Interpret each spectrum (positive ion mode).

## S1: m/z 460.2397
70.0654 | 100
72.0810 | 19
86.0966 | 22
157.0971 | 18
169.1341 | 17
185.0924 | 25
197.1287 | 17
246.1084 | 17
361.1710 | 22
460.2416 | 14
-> Best ion formula, uncertain: C19H34N5O8+. This spectrum alone may not be enough to confirm it. It comes off at 25 s.
Peak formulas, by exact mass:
  70.0654 C4H8N+
  72.0810 C4H10N+
  86.0966 C5H12N+
  157.0971 C7H13N2O2+
  169.1341 C9H17N2O+
  185.0924 C8H13N2O3+
  197.1287 C10H17N2O2+
  246.1084 C9H16N3O5+
  361.1710 C14H25N4O7+ (loss of C5H9NO)
  460.2416 precursor

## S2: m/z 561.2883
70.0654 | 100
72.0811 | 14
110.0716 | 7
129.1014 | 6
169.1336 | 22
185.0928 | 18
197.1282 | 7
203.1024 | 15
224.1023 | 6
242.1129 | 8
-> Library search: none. No confident formula. By mass alone: 169.1336 C9H17N2O+, 110.0716 C5H8N3+, 72.0811 C4H10N+, 70.0654 C4H8N+. Commonly read as 70.0654 (proline immonium), though other structures fit. It comes off at 25 s.

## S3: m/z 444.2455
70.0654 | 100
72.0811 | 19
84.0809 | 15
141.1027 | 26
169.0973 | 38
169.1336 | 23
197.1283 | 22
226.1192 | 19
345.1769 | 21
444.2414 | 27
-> Best ion formula, uncertain: C19H34N5O7+. It comes off at 27 s.
Peak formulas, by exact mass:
  70.0654 C4H8N+
  72.0811 C4H10N+
  84.0809 C5H10N+
  141.1027 C7H13N2O+
  169.0973 C8H13N2O2+
  169.1336 C9H17N2O+
  197.1283 C10H17N2O2+
  226.1192 C10H16N3O3+
  345.1769 C14H25N4O6+ (loss of C5H9NO)
  444.2414 precursor

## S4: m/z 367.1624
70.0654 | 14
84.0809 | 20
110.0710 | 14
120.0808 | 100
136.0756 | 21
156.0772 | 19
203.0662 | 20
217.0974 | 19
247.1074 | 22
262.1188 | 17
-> Ion C16H23N4O6+, likely [M+H]+ of C16H22N4O6; structure open. Class: Polypeptides. It comes off at 27 s.
Structure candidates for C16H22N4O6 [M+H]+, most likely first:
  Phe-Ser-Asn, NC(=O)CC(NC(=O)C(CO)NC(=O)C(N)Cc1ccccc1)C(=O)O: 6%
  Ser-Phe-Asn, NC(=O)CC(NC(=O)C(Cc1ccccc1)NC(=O)C(N)CO)C(=O)O: 4%
  Asn-Phe-Ser, NC(=O)CC(N)C(=O)NC(Cc1ccccc1)C(=O)NC(CO)C(=O)O: 3%
  other: 87%
Peak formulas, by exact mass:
  70.0654 C4H8N+
  84.0809 C5H10N+
  110.0710 C5H8N3+
  120.0808 C8H10N+
  136.0756 C8H10NO+
  156.0772 C6H10N3O2+
  203.0662 C7H11N2O5+
  217.0974 C12H13N2O2+
  247.1074 C13H15N2O3+
  262.1188 C13H16N3O3+

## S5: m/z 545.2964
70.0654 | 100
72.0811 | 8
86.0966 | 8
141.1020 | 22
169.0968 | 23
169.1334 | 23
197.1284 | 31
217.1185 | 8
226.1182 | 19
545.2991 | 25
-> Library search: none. Ranked ion formulas (unconfirmed): C28H41N4O7+ (score 0.18, explains 82%). By mass alone: 169.1334 C9H17N2O+, 141.1020 C7H13N2O+, 86.0966 C5H12N+, 72.0811 C4H10N+, 70.0654 C4H8N+. Commonly read as 70.0654 (proline immonium), though other structures fit. It comes off at 28 s.

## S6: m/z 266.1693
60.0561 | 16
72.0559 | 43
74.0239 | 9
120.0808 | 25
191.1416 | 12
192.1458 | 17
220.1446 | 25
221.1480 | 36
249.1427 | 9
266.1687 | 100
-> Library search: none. No confident formula. Precursor loses NH3 to 249.1427, CH3NO to 221.1480. By mass alone: 120.0808 C8H10N+, 74.0239 C2H4NO2+, 72.0559 C2H6N3+. Commonly read as 120.0808 (phenylalanine immonium), though other structures fit. It comes off at 28 s.

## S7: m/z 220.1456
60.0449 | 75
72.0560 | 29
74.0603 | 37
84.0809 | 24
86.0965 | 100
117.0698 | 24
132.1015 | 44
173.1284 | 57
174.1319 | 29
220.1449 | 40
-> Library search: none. No confident formula. By mass alone: 117.0698 C9H9+, 86.0965 C5H12N+, 84.0809 C5H10N+, 74.0603 C3H8NO+, 72.0560 C2H6N3+, 60.0449 C2H6NO+. Commonly read as 86.0965 (leucine or isoleucine immonium), 84.0809 (lysine or pipecolate immonium), though other structures fit. It comes off at 30 s.

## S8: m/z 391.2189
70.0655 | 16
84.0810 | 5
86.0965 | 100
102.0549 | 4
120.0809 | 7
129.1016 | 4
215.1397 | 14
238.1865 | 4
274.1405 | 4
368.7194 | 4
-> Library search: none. Ranked ion formulas (unconfirmed): C16H31N4O7+ (score 0.19, explains 83%). By mass alone: 120.0809 C8H10N+, 86.0965 C5H12N+, 84.0810 C5H10N+, 70.0655 C4H8N+. Commonly read as 86.0965 (leucine or isoleucine immonium), 70.0655 (proline immonium), though other structures fit. It comes off at 35 s.

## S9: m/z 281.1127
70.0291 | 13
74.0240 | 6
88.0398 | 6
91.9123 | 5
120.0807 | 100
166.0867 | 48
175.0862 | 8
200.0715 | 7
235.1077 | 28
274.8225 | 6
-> [M+H]+ of C13H16N2O5; best candidate, uncertain: beta-aspartyl-phenylalanine, NC(CC(=O)NC(Cc1ccccc1)C(=O)O)C(=O)O. It comes off at 60 s.
Structure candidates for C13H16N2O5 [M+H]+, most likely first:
  beta-aspartyl-phenylalanine, NC(CC(=O)NC(Cc1ccccc1)C(=O)O)C(=O)O: 60%
  Asp-Phe, NC(CC(=O)O)C(=O)NC(Cc1ccccc1)C(=O)O: 5%
  other: 35%
Peak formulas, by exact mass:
  70.0291 C3H4NO+
  74.0240 C2H4NO2+
  88.0398 C3H6NO2+
  120.0807 C8H10N+
  166.0867 C9H12NO2+
  175.0862 C10H11N2O+
  200.0715 C12H10NO2+ (loss of CH7NO3)
  235.1077 C12H15N2O3+ (loss of CH2O2)

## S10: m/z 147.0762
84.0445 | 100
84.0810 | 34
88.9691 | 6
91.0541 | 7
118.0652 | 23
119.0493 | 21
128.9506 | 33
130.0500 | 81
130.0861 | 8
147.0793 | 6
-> [M+H]+ of C5H10N2O3; best candidate, uncertain: Glutamine, NC(=O)CCC(N)C(=O)O. It comes off at 70 s.
Structure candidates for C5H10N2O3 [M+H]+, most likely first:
  Glutamine, NC(=O)CCC(N)C(=O)O: 50%
  other: 50%
Peak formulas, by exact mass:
  84.0445 C4H6NO+ (loss of CH5NO2)
  130.0500 C5H8NO3+ (loss of NH3)

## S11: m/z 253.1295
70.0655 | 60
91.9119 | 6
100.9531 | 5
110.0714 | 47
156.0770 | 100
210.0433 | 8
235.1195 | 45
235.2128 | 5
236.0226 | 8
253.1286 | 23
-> Likely Pro-His, O=C(O)C(Cc1cnc[nH]1)NC(=O)C1CCCN1 or a close isomer (C11H16N4O3, [M+H]+). Class: Carboxylic acids and derivatives. It comes off at 93 s.
Structure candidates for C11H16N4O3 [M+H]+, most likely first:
  Pro-His, O=C(O)C(Cc1cnc[nH]1)NC(=O)C1CCCN1: 76%
  other: 24%
Peak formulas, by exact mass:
  70.0655 C4H8N+
  110.0714 C5H8N3+
  156.0770 C6H10N3O2+ (loss of C5H7NO)
  235.1195 C11H15N4O2+ (loss of H2O)
  253.1286 precursor

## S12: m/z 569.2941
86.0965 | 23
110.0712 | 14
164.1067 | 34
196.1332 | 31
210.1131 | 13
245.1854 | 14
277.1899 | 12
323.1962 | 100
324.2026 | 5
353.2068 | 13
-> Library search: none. No confident formula. By mass alone: 110.0712 C5H8N3+, 86.0965 C5H12N+. Commonly read as 86.0965 (leucine or isoleucine immonium), though other structures fit. It comes off at 123 s.

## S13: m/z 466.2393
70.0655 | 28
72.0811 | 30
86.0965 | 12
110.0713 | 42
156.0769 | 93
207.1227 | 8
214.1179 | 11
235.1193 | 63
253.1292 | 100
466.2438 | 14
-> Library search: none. No confident formula. By mass alone: 156.0769 C6H10N3O2+, 110.0713 C5H8N3+, 86.0965 C5H12N+, 72.0811 C4H10N+, 70.0655 C4H8N+. Commonly read as 110.0713 (histidine immonium), 70.0655 (proline immonium), though other structures fit. It comes off at 139 s.

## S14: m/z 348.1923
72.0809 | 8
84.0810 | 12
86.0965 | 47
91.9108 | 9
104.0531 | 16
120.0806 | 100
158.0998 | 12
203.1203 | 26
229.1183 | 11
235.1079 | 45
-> Best ion formula, uncertain: C18H26N3O4+. Another ion of the same compound would help confirm this. It comes off at 139 s.
Peak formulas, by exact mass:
  72.0809 C4H10N+
  84.0810 C5H10N+
  86.0965 C5H12N+
  120.0806 C8H10N+
  229.1183 C10H17N2O4+
  235.1079 C12H15N2O3+

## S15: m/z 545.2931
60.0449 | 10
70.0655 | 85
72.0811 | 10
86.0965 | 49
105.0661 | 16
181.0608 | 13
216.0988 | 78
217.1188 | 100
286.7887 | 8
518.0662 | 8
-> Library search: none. Ranked ion formulas (unconfirmed): C23H41N6O9+ (score 0.13, explains 82%). By mass alone: 105.0661 C3H9N2O2+, 86.0965 C5H12N+, 72.0811 C4H10N+, 70.0655 C4H8N+, 60.0449 C2H6NO+. Commonly read as 86.0965 (leucine or isoleucine immonium), 70.0655 (proline immonium), though other structures fit. It comes off at 141 s.

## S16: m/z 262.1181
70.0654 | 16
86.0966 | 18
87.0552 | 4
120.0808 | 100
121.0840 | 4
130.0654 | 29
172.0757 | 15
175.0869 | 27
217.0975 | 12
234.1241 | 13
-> Ion C13H16N3O3+, likely [M+H]+ of C13H15N3O3; structure open. Class: Carboxylic acids and derivatives. It comes off at 145 s.
Structure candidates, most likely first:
  2-[(2S,5S)-5-benzyl-3,6-dioxopiperazin-2-yl]acetamide, NC(=O)CC1NC(=O)C(Cc2ccccc2)NC1=O as [M+H]+ (in silico): 15%
  asparaginyl-phenylalanine, NC(=O)CC(N)C(=O)NC(Cc1ccccc1)C(=O)O as [M+H-H2O]+: 8%
  other: 77%
Peak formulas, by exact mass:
  70.0654 C4H8N+
  86.0966 C5H12N+
  120.0808 C8H10N+
  130.0654 C9H8N+
  172.0757 C11H10NO+ (loss of C2H6N2O2)
  175.0869 C10H11N2O+ (loss of C3H5NO2)
  217.0975 C12H13N2O2+ (loss of CH3NO)
  234.1241 C12H16N3O2+ (loss of CO)

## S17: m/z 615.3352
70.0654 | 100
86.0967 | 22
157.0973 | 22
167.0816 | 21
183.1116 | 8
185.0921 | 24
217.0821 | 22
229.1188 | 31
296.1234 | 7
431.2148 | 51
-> Ion C27H47N6O10+, likely [M+H]+ of C27H46N6O10; structure open. Class: Polypeptides. It comes off at 154 s.
Peak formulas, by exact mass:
  70.0654 C4H8N+
  86.0967 C5H12N+
  157.0973 C7H13N2O2+
  167.0816 C8H11N2O2+
  185.0921 C8H13N2O3+
  217.0821 C8H13N2O5+
  296.1234 C13H18N3O5+
  431.2148 C18H31N4O8+

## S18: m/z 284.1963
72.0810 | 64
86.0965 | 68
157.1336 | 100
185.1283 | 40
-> Best ion formula, uncertain: C14H26N3O3+. Another ion of the same compound would help confirm this. It comes off at 161 s.
Peak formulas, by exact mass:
  72.0810 C4H10N+
  86.0965 C5H12N+
  157.1336 C8H17N2O+
  185.1283 C9H17N2O2+ (loss of C5H9NO)

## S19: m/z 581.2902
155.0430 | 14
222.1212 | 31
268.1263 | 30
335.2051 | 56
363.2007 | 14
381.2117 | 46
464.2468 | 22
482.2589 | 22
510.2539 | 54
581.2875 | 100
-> Best ion formula, uncertain: C24H42N6NaO9+. It comes off at 163 s.
Peak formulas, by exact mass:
  155.0430 C4H8N2NaO3+
  222.1212 C9H17N3NaO2+
  464.2468 C20H35N5NaO6+
  482.2589 C20H37N5NaO7+ (loss of C4H5NO2)
  510.2539 C21H37N5NaO8+ (loss of C3H5NO)
  581.2875 precursor

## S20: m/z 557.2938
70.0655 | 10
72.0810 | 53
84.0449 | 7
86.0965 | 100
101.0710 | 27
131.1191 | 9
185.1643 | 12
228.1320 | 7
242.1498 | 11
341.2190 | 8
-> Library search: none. No confident formula. By mass alone: 101.0710 C4H9N2O+, 86.0965 C5H12N+, 84.0449 C4H6NO+, 72.0810 C4H10N+, 70.0655 C4H8N+. Commonly read as 86.0965 (leucine or isoleucine immonium), though other structures fit. It comes off at 169 s.

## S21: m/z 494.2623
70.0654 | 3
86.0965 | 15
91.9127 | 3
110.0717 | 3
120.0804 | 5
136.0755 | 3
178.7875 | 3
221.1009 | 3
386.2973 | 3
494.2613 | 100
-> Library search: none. Ranked ion formulas (unconfirmed): C26H37N3NaO5+ (score 0.10, explains 66%). By mass alone: 136.0755 C8H10NO+, 120.0804 C8H10N+, 110.0717 C5H8N3+, 86.0965 C5H12N+, 70.0654 C4H8N+. Commonly read as 136.0755 (tyrosine immonium), 120.0804 (phenylalanine immonium), 110.0717 (histidine immonium), though other structures fit. It comes off at 171 s.

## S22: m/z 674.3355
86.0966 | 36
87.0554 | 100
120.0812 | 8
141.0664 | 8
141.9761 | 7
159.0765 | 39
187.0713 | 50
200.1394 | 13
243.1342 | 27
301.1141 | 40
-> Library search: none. No confident formula. By mass alone: 159.0765 C6H11N2O3+, 141.0664 C6H9N2O2+, 120.0812 C8H10N+, 87.0554 C3H7N2O+, 86.0966 C5H12N+. Commonly read as 86.0966 (leucine or isoleucine immonium), though other structures fit. It comes off at 176 s.

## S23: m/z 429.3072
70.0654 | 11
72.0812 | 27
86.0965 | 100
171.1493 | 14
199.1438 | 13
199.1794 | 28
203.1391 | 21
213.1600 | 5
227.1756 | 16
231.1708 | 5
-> Ion C21H41N4O5+, likely [M+H]+ of C21H40N4O5; structure open. It comes off at 177 s.
Peak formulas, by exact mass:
  70.0654 C4H8N+
  72.0812 C4H10N+
  86.0965 C5H12N+
  171.1493 C9H19N2O+
  199.1438 C10H19N2O2+
  203.1391 C9H19N2O3+
  213.1600 C11H21N2O2+
  227.1756 C12H23N2O2+
  231.1708 C11H23N2O3+

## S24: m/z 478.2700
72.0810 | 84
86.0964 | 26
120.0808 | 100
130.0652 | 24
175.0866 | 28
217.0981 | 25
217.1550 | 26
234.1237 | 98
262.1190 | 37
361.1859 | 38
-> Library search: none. No confident formula. By mass alone: 130.0652 C9H8N+, 120.0808 C8H10N+, 86.0964 C5H12N+, 72.0810 C4H10N+. Commonly read as 130.0652 (indole methylene), 120.0808 (phenylalanine immonium), 86.0964 (leucine or isoleucine immonium), though other structures fit. It comes off at 179 s.

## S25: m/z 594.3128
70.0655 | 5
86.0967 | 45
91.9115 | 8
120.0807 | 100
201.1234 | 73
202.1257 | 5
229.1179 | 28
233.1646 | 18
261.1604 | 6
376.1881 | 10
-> [M+H]+ of C28H43N5O9; a weak lead is CC(C)CC(NC(=O)C(NC(=O)C(N)CCC(=O)O)C(C)C)C(=O)NC(Cc1ccccc1)C(=O)NC(CO)C(=O)O or something close to it. Class: Polypeptides. It comes off at 193 s.
Peak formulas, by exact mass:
  70.0655 C4H8N+
  86.0967 C5H12N+
  120.0807 C8H10N+
  201.1234 C9H17N2O3+
  229.1179 C10H17N2O4+
  233.1646 C14H21N2O+
  261.1604 C15H21N2O2+

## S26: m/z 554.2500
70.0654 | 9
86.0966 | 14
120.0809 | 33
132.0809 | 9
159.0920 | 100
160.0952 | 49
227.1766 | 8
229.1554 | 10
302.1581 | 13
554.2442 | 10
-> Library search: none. No confident formula. By mass alone: 159.0920 C10H11N2+, 132.0809 C9H10N+, 120.0809 C8H10N+, 86.0966 C5H12N+, 70.0654 C4H8N+. Commonly read as 159.0920 (tryptophan immonium), 120.0809 (phenylalanine immonium), though other structures fit. It comes off at 222 s.

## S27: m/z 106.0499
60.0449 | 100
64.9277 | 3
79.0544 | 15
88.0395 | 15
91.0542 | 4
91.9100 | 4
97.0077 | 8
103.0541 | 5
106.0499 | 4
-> Likely SERINE, NC(CO)C(=O)O (C3H7NO3, [M+H]+). Class: Carboxylic acids and derivatives. It comes off at 229 s.
Structure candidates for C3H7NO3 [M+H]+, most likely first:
  SERINE, NC(CO)C(=O)O: 86%
  other: 14%
Peak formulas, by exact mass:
  60.0449 C2H6NO+ (loss of CH2O2)
  88.0395 C3H6NO2+ (loss of H2O)
  106.0499 precursor

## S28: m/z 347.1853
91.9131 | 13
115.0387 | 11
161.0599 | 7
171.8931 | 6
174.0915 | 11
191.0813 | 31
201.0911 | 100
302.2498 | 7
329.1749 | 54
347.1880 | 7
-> Ion formula C20H27O5+; adduct and structure open. A better scan would help confirm this. It comes off at 238 s.
Peak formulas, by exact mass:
  115.0387 C5H7O3+
  161.0599 C10H9O2+
  201.0911 C13H13O2+
  329.1749 C20H25O4+ (loss of H2O)
  347.1880 precursor

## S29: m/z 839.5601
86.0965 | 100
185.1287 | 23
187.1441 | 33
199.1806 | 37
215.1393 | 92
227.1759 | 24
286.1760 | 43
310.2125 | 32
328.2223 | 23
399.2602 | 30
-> Best ion formula, uncertain: C41H75N8O10+. It comes off at 240 s.
Peak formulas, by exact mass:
  86.0965 C5H12N+
  185.1287 C9H17N2O2+
  187.1441 C9H19N2O2+
  199.1806 C11H23N2O+
  215.1393 C10H19N2O3+
  227.1759 C12H23N2O2+
  286.1760 C13H24N3O4+
  310.2125 C16H28N3O3+
  328.2223 C16H30N3O4+

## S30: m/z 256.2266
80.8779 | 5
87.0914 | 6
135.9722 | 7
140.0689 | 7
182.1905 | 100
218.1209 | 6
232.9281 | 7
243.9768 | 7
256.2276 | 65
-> Best ion formula, uncertain: C15H30NO2+. Class: Carboxylic acids and derivatives. It comes off at 271 s.
Peak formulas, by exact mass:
  182.1905 C12H24N+ (loss of C3H6O2)
  256.2276 precursor

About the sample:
Species: Mus musculus
Mass spectrometer: Q Exactive
Preparation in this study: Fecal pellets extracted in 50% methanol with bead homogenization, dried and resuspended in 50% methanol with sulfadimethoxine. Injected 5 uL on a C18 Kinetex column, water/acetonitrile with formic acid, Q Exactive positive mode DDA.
Run details: setting: chronic disruption of rhythms; social defeat: SHC; strain: C57BL/6N; treatment: heat-killed Mycobacterium vaccae immunization (vs vehicle); method: C18 reverse phase, positive mode, Q Exactive; latitude and longitude as deposited: 40.10 N, 107.25 W; time: day 62; material: feces
Dataset: ONR Primary - Stool
Tags: GNPS, stool, sleep, metabolomics
